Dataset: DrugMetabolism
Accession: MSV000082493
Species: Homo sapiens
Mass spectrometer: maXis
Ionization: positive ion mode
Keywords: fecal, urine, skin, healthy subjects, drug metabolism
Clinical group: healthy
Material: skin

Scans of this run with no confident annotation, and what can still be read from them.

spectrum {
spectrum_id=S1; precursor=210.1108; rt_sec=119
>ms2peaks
105.030 | 22.0
138.056 | 11.0 <C7H8NO2+ (loss of C4H8O)>
149.058 | 100.0 <C9H9O2+ (loss of C2H7NO)>
149.978 | 7.6
158.997 | 8.0
187.122 | 7.6
192.144 | 8.9
195.099 | 17.1
198.084 | 12.2
210.114 | 30.6 <C11H16NO3+ precursor>
}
C11H16NO3+; most likely C11H15NO3 as [M+H]+. No structure assigned. A better scan would help confirm this. (p = 0.79).
Candidates for C11H15NO3 [M+H]+, with the chance of each: N,N-bis(2-hydroxyethyl)benzamide, O=C(c1ccccc1)N(CCO)CCO, p=17%; other, p=83%

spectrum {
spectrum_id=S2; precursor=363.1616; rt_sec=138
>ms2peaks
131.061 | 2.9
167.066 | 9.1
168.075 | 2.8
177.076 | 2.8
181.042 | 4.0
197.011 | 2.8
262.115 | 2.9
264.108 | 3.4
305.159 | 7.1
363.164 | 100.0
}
Ion formula probably C16H27O9+. A better scan would help confirm this.

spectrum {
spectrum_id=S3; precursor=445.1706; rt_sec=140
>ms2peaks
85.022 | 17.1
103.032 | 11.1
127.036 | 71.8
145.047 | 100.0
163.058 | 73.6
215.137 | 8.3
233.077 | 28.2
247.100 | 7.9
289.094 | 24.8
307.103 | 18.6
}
Ion formula probably C20H29O11+. Much of the strong signal is not assigned to this ion.
